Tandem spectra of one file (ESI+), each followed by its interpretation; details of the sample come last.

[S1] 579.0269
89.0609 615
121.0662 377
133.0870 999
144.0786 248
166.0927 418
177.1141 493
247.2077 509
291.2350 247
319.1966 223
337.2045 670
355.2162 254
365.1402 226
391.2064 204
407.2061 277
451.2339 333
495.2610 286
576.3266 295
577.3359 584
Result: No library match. Formula: undetermined. By mass alone: 89.0609 C4H9O2+. Often a marker: 89.0609 (polyethylene glycol unit); isomers are possible. RT 6.9 min.

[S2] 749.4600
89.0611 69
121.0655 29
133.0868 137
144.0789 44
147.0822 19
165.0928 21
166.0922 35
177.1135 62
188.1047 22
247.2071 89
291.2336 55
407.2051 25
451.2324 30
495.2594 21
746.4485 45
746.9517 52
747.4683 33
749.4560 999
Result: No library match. Ranked ion formulas (unconfirmed): C45H65O9+ (81% of fragment height). By mass alone: 89.0611 C4H9O2+. Often a marker: 89.0611 (polyethylene glycol unit); isomers are possible. RT 6.9 min.

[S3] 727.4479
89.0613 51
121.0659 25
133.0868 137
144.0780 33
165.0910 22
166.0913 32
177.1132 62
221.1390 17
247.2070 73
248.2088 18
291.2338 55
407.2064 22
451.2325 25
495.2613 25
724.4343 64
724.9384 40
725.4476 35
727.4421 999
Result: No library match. Formula: undetermined. By mass alone: 89.0613 C4H9O2+. Often a marker: 89.0613 (polyethylene glycol unit); isomers are possible. RT 6.9 min.

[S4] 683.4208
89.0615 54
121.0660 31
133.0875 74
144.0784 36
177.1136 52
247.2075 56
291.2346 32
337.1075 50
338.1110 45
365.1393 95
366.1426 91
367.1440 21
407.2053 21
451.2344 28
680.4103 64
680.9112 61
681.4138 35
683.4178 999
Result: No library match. Formula: undetermined. By mass alone: 89.0615 C4H9O2+. Often a marker: 89.0615 (polyethylene glycol unit); isomers are possible. RT 7.0 min.

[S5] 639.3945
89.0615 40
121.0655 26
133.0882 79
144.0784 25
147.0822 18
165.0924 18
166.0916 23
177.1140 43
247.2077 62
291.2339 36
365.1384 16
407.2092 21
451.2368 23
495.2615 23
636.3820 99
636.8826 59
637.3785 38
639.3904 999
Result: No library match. Formula: undetermined. By mass alone: 89.0615 C4H9O2+. Often a marker: 89.0615 (polyethylene glycol unit); isomers are possible. RT 7.0 min.

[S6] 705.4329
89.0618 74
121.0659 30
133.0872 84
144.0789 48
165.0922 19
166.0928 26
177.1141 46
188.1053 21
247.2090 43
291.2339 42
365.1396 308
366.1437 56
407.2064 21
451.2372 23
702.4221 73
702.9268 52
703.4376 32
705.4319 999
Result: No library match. Formula: undetermined. By mass alone: 89.0618 C4H9O2+. Often a marker: 89.0618 (polyethylene glycol unit); isomers are possible. RT 7.0 min.

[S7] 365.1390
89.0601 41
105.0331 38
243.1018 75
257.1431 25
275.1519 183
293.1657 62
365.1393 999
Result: Tentative composition C20H22NaO5+. A better scan would help confirm this. RT 7.0 min.

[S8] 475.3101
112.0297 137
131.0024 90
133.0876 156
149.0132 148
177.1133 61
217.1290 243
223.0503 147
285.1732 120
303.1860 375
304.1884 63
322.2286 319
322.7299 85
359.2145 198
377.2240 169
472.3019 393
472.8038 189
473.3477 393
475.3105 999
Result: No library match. Formula: undetermined. RT 7.2 min.

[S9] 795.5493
133.0865 9 C6H13O3+
322.2292 5
347.2359 25
347.7372 11
793.4276 7
793.5349 10
795.5496 999 C39H80NaO14+ precursor
Result: C39H80NaO14+; most likely C39H80O14 as [M+Na]+. No structure assigned. This ion alone may not settle the call. Estimated probability 0.80. RT 7.2 min.

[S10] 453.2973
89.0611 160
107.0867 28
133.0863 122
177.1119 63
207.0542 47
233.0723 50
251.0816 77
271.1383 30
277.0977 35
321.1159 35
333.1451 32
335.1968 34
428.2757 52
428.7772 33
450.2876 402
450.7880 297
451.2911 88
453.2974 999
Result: Tentative composition C27H42NaO4+. This ion alone may not settle the call. RT 7.3 min.

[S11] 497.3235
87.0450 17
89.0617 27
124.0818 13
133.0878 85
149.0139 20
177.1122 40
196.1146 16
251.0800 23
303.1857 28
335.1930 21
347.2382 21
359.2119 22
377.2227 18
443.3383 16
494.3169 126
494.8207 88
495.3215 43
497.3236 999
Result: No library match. Formula: undetermined. By mass alone: 89.0617 C4H9O2+, 87.0450 C4H7O2+. Often a marker: 89.0617 (polyethylene glycol unit); isomers are possible. RT 7.3 min.

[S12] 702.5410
71.0870 74 C5H11+
85.1038 107
87.0461 83 C4H7O2+
89.0614 380 C4H9O2+
113.1324 49 C8H17+
117.0917 95 C6H13O2+
127.1504 50
133.0865 999 C6H13O3+
134.0898 84
177.1131 472 C8H17O4+
183.2112 82 C13H27+
221.1392 130 C10H21O5+
315.2958 68
365.1366 81
503.3089 66 C22H47O12+
685.5162 223 C35H73O12+ loss of NH3
686.5193 93
702.5423 373 C35H76NO12+ precursor
Result: [M+NH4]+ of C35H72O12; a weak lead is CCCCCCCCCCCCCOCCOCCOCCOCCOCCOCCOCCOCCOCCOCCOCCO or something close to it. A better scan would help confirm this. Estimated probability 0.51. RT 7.3 min.
Chance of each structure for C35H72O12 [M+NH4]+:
CCCCCCCCCCCCCOCCOCCOCCOCCOCCOCCOCCOCCOCCOCCOCCO (0.37)
CC(C)CCCCCCCCCCOCCOCCOCCOCCOCCOCCOCCOCCOCCOCCOCCO (0.06)
other (0.57)

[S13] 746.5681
85.1039 147
89.0612 365 C4H9O2+
113.1324 115 C8H17+
117.0919 98 C6H13O2+
127.1484 103 C9H19+
133.0865 999 C6H13O3+
134.0905 92
177.1135 541 C8H17O4+
183.2124 123 C13H27+
221.1390 215 C10H21O5+
227.2377 85 C15H31O+
265.1669 84 C12H25O6+
315.2913 109 C19H39O3+
547.3347 86 C24H51O13+
729.5400 285 C37H77O13+ loss of NH3
730.5466 99
743.4477 80
746.5692 643 C37H80NO13+ precursor
Result: [M+NH4]+ of C37H76O13; a weak lead is CCCCCCCCCCCCCOCCOCCOCCOCCOCCOCCOCCOCCOCCOCCOCCOCCO or something close to it. Likely class: Organooxygen compounds. A better scan would help confirm this. Estimated probability 0.51. RT 7.3 min.
Chance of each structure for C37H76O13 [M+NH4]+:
CCCCCCCCCCCCCOCCOCCOCCOCCOCCOCCOCCOCCOCCOCCOCCOCCO (0.36)
other (0.64)

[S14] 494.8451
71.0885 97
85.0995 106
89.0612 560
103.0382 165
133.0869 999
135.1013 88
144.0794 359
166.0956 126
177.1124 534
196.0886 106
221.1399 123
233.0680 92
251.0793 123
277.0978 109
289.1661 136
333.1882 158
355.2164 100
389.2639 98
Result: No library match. Formula: undetermined. By mass alone: 135.1013 C6H15O3+, 103.0382 C4H7O3+, 89.0612 C4H9O2+, 85.0995 C6H13+. Often a marker: 89.0612 (polyethylene glycol unit); isomers are possible. RT 7.4 min.

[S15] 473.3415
81.0724 9
85.1025 14 C6H13+
89.0611 58
133.0874 84
144.0778 10
174.0730 13
177.1133 44
207.0579 10
221.1358 14
289.1634 14 C12H26NaO6+
318.7105 9
321.1264 11
333.1862 14 C14H30NaO7+
355.2079 12
375.1999 22
450.2875 19
471.3373 40
473.3478 999 C24H50NaO7+ precursor
Result: C24H50NaO7+; most likely C24H50O7 as [M+Na]+. No structure assigned. A better scan would help confirm this. Estimated probability 0.76. RT 7.4 min.
Chance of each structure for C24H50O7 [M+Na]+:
Hexaethylene glycol monododecyl ether, CCCCCCCCCCCCOCCOCCOCCOCCOCCOCCO (0.33)
other (0.67)

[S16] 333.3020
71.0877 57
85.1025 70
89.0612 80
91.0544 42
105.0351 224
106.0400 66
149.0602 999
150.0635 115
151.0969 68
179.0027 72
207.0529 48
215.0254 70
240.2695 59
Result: C19H41O4+; most likely C19H40O4 as [M+H]+. No structure assigned. RT 7.4 min.

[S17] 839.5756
89.0606 7 C4H9O2+
133.0876 13 C6H13O3+
177.1144 7 C8H17O4+
836.6207 8
839.5764 999 C41H84NaO15+ precursor
Result: Tentative composition C41H84NaO15+. A better scan would help confirm this. Estimated probability 0.70. RT 7.4 min.
Chance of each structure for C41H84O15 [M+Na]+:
CCCCCCCCCCCCCOCCOCCOCCOCCOCCOCCOCCOCCOCCOCCOCCOCCOCCOCCO (0.29)
CC(C)CCCCCCCCCCOCCOCCOCCOCCOCCOCCOCCOCCOCCOCCOCCOCCOCCOCCO (0.03)
other (0.68)

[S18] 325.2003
105.0340 41 C7H5O+
107.0856 41 C8H11+
121.1006 42 C9H13+
135.1169 43 C10H15+
147.1174 42 C11H15+
203.0647 42
269.1408 119 C14H21O5+ loss of C4H8
325.1999 999 C18H29O5+ precursor
Result: Tentative composition C18H29O5+. The call may need more than this one scan. Estimated probability 0.59. RT 7.4 min.

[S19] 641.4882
85.1026 35
89.0610 158 C4H9O2+
127.1484 15
133.0865 202 C6H13O3+
134.0881 17
177.1133 97 C8H17O4+
183.2112 27
221.1389 13
227.2350 12
315.2912 16
325.1282 17
325.2001 999 C18H29O5+
326.2039 145
327.2062 38
337.1060 674
338.1095 148
339.1092 32
592.3878 13
Result: Tentative composition C33H69O11+. A better scan would help confirm this. Estimated probability 0.88. RT 7.5 min.

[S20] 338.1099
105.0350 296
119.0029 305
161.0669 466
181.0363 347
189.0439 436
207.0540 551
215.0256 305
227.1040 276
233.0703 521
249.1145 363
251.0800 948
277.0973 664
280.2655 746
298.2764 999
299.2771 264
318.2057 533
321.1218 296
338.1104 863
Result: Tentative composition C18H18NaO5+. The selected precursor is its M+1 isotope peak. RT 7.5 min.

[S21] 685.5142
71.0877 60
85.1025 82 C6H13+
87.0457 51 C4H7O2+
89.0609 662 C4H9O2+
113.1329 61 C8H17+
117.0916 126 C6H13O2+
127.1472 59 C9H19+
133.0861 999 C6H13O3+
177.1128 417 C8H17O4+
183.2119 155 C13H27+
221.1411 112 C10H21O5+
315.2916 50 C19H39O3+
337.0991 52
355.2215 84
355.2806 70
619.4495 72 C33H63O10+ loss of C2H10O2
636.4150 50
651.3234 50
Result: C35H73O12+; most likely C35H72O12 as [M+H]+. No structure assigned. Likely class: Organooxygen compounds. Estimated probability 0.88. RT 7.5 min.
Chance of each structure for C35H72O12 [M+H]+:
CCCCCCCCCCCCCOCCOCCOCCOCCOCCOCCOCCOCCOCCOCCOCCO (0.42)
CC(C)CCCCCCCCCCOCCOCCOCCOCCOCCOCCOCCOCCOCCOCCOCCO (0.05)
other (0.53)

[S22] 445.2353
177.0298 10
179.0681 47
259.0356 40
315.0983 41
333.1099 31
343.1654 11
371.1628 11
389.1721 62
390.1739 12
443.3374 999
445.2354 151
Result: Tentative composition C20H39NaO7P+. Some main peaks are unassigned, so the spectrum may be mixed. RT 7.5 min.

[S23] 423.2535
89.0612 15
106.9905 10
134.9846 98 C3H4O4P+
152.9955 418 C3H6O5P+
153.9997 15
162.9797 312 C4H4O5P+
163.9844 11
171.0052 14
180.9905 999 C4H6O6P+
181.9939 31
182.9943 11
199.0012 150
237.0535 42 C8H14O6P+
255.0638 14
311.1276 17
355.2150 13
Result: Tentatively dibutyl 2-dibutoxyphosphorylbutanedioate, CCCCOC(=O)CC(C(=O)OCCCC)P(=O)(OCCCC)OCCCC (C20H39O7P, [M+H]+). A better scan would help confirm this. Estimated probability 0.57. RT 7.5 min.
Chance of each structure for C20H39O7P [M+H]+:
dibutyl 2-dibutoxyphosphorylbutanedioate, CCCCOC(=O)CC(C(=O)OCCCC)P(=O)(OCCCC)OCCCC (0.57)
other (0.43)

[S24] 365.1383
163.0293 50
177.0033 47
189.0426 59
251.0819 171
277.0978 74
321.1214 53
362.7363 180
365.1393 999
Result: Ion formula C20H22NaO5+; adduct and structure open. A better scan would help confirm this. RT 7.6 min.

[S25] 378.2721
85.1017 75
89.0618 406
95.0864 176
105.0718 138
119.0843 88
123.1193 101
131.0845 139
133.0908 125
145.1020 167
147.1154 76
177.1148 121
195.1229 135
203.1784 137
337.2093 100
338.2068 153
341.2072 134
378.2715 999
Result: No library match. Formula: undetermined. By mass alone: 95.0864 C7H11+, 89.0618 C4H9O2+, 85.1017 C6H13+. Often a marker: 89.0618 (polyethylene glycol unit); isomers are possible. RT 7.6 min.

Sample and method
Source: Homo sapiens
Acquired on: maXis
Preparation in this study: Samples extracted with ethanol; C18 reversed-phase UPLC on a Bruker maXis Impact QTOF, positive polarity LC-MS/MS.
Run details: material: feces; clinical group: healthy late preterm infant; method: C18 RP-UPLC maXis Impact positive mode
